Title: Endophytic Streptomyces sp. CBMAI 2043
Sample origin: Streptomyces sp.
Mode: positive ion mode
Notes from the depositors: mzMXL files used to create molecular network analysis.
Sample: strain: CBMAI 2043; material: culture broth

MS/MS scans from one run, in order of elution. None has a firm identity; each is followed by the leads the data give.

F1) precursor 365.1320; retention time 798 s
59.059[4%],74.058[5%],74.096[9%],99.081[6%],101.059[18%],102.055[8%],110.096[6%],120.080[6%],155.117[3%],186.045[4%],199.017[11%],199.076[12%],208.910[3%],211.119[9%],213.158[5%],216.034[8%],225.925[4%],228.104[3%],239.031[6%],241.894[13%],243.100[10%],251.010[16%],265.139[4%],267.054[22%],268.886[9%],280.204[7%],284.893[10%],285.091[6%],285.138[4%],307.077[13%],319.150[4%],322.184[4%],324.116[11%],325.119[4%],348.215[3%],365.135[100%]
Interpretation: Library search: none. No confident formula. Low-mass fragments fit 120.080 C8H10N+, 110.096 C7H12N+, 102.055 C4H8NO2+, 99.081 C6H11O+, 74.096 C4H12N+.

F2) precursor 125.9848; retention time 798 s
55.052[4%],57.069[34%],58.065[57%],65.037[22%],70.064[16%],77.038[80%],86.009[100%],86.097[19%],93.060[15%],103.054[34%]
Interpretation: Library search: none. No confident formula.

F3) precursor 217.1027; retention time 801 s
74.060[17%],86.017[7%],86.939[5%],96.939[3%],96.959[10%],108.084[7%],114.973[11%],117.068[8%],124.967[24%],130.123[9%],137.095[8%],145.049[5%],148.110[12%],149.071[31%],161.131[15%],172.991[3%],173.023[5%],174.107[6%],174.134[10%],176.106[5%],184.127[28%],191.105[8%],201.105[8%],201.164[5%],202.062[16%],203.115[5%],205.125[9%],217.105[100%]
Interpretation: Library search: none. No confident formula. Low-mass fragments fit 130.123 C7H16NO+, 74.060 C3H8NO+.

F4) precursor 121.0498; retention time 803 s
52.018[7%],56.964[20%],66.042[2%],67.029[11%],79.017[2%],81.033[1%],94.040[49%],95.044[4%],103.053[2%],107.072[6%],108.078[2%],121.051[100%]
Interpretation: Tentatively Purine, c1ncc2nc[nH]c2n1 (C5H4N4, [M+H]+).
Fragment ions: 121.051 precursor | 94.040 C4H4N3+ (loss of HCN) | 67.029 C3H3N2+ (loss of C2H2N2) | 52.018 C3H2N+ (loss of C2H3N3)
Chance of each structure for C5H4N4 [M+H]+: Purine, c1ncc2nc[nH]c2n1, p=0.70 | 2,4,7,8-tetrazabicyclo[4.2.1]nona-1(8),2,4,6(9)-tetraene, C1=NC=Nc2cc1[nH]n2, p=0.03 | something else, p=0.27

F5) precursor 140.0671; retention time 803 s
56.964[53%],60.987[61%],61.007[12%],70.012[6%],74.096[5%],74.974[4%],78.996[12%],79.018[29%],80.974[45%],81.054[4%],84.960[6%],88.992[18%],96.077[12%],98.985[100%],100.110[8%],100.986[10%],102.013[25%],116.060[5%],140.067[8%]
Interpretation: Composition C5H11NNaO2+; not identified further. Another ion of the same compound would help confirm this. Some main peaks are unassigned, so the spectrum may be mixed.

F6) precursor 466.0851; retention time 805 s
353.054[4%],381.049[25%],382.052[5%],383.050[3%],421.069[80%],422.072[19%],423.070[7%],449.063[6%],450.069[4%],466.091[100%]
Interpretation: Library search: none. Candidate ion formulas, none certain: C23H20N3O4S2+ 0.10. Mass differences fit CH3NO to 421.069.

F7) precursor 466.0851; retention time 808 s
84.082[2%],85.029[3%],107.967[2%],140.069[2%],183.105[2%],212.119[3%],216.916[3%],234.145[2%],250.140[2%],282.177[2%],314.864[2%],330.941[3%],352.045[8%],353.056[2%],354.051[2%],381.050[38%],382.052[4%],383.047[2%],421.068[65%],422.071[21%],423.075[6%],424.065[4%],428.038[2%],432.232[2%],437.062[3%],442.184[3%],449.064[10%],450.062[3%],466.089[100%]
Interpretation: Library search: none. No confident formula. Mass differences fit NH3 to 449.064, CH3NO to 421.068.

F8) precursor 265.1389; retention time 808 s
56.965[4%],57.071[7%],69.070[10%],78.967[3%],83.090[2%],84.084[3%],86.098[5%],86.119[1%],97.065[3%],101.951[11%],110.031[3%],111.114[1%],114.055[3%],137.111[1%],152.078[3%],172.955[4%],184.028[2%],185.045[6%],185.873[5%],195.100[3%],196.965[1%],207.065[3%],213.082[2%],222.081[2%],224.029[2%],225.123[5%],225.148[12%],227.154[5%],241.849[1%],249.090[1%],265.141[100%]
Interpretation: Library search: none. No confident formula. Low-mass fragments fit 114.055 C5H8NO2+, 97.065 C6H9O+, 69.070 C5H9+, 57.071 C4H9+.

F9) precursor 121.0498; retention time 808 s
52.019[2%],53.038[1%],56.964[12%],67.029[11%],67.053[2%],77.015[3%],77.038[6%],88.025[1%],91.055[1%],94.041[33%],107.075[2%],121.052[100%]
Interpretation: Tentatively Purine, c1ncc2nc[nH]c2n1 (C5H4N4, [M+H]+).
Fragment ions: 121.052 precursor | 94.041 C4H4N3+ (loss of HCN) | 67.029 C3H3N2+ (loss of C2H2N2)
Chance of each structure for C5H4N4 [M+H]+: Purine, c1ncc2nc[nH]c2n1, p=0.69 | 2,4,7,8-tetrazabicyclo[4.2.1]nona-1(8),2,4,6(9)-tetraene, C1=NC=Nc2cc1[nH]n2, p=0.03 | something else, p=0.28

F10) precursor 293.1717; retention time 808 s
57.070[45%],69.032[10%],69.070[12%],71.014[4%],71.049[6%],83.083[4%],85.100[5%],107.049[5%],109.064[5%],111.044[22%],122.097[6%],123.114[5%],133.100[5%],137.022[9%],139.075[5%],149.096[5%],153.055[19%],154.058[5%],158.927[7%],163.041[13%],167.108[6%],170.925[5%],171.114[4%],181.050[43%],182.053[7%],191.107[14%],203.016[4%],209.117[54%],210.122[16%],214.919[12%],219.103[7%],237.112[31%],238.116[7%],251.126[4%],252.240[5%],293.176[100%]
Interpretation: Tentative composition C17H25O4+. A better scan would help confirm this.
Fragment ions: 293.176 precursor | 237.112 C13H17O4+ (loss of C4H8) | 219.103 C13H15O3+ (loss of C4H10O) | 209.117 C12H17O3+ (loss of C5H8O) | 191.107 C12H15O2+ | 181.050 C9H9O4+ | 153.055 C8H9O3+ | 149.096 C10H13O+ | 139.075 C8H11O2+ | 111.044 C6H7O2+ | 109.064 C7H9O+ | 107.049 C7H7O+ | 71.049 C4H7O+ | 71.014 C3H3O2+ | 69.070 C5H9+ | 57.070 C4H9+

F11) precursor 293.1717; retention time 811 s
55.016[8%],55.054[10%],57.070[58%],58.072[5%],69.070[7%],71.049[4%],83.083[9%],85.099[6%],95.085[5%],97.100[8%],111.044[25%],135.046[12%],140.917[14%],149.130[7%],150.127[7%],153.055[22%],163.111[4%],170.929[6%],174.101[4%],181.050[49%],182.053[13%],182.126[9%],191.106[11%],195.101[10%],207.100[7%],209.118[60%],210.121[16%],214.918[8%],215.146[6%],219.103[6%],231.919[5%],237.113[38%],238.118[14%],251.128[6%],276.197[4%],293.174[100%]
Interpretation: Tentative composition C17H25O4+. A better scan would help confirm this.
Fragment ions: 293.174 precursor | 251.128 C14H19O4+ (loss of C3H6) | 237.113 C13H17O4+ (loss of C4H8) | 219.103 C13H15O3+ (loss of C4H10O) | 209.118 C12H17O3+ (loss of C5H8O) | 195.101 C11H15O3+ (loss of C6H10O) | 181.050 C9H9O4+ | 163.111 C11H15O+ | 153.055 C8H9O3+ | 111.044 C6H7O2+ | 95.085 C7H11+ | 71.049 C4H7O+ | 69.070 C5H9+ | 57.070 C4H9+ | 55.054 C4H7+

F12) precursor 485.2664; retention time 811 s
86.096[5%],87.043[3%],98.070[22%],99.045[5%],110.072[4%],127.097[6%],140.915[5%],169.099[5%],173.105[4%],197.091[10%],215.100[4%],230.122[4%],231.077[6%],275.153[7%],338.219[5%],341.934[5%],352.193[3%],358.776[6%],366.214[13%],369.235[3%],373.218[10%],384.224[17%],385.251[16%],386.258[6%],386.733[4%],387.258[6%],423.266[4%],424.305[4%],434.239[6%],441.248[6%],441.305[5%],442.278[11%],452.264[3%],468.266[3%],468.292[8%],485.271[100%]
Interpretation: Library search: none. No confident formula. Low-mass fragments fit 86.096 C5H12N+.

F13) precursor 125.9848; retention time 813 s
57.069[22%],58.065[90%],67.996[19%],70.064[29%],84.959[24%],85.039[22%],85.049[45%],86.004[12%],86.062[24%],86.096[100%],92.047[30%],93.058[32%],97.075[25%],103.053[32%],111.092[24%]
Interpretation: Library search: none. No confident formula.

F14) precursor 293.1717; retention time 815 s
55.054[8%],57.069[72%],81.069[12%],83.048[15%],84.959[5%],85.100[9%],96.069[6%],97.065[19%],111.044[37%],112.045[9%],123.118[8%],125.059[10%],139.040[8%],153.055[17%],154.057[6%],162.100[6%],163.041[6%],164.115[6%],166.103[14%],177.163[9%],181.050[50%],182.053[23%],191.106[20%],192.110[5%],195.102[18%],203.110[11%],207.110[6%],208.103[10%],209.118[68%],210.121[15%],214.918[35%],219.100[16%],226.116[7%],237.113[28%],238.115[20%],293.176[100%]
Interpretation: Tentative composition C17H25O4+. A better scan would help confirm this.
Fragment ions: 293.176 precursor | 237.113 C13H17O4+ (loss of C4H8) | 209.118 C12H17O3+ (loss of C5H8O) | 195.102 C11H15O3+ (loss of C6H10O) | 191.106 C12H15O2+ | 181.050 C9H9O4+ | 153.055 C8H9O3+ | 125.059 C7H9O2+ | 111.044 C6H7O2+ | 97.065 C6H9O+ | 83.048 C5H7O+ | 81.069 C6H9+ | 57.069 C4H9+ | 55.054 C4H7+

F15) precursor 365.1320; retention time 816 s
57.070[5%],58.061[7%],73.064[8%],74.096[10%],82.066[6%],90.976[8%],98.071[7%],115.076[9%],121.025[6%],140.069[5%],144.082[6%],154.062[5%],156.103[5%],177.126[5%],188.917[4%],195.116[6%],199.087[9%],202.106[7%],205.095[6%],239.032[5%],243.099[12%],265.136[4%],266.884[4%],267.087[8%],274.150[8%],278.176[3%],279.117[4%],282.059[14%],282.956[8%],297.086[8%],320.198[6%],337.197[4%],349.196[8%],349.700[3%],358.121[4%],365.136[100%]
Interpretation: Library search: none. No confident formula. Low-mass fragments fit 115.076 C6H11O2+, 98.071 C4H8N3+, 82.066 C5H8N+, 74.096 C4H12N+, 57.070 C4H9+.

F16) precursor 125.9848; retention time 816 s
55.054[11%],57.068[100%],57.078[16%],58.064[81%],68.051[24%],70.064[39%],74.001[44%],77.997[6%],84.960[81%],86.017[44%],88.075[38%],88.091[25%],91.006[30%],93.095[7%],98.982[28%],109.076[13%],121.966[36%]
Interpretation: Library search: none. No confident formula.
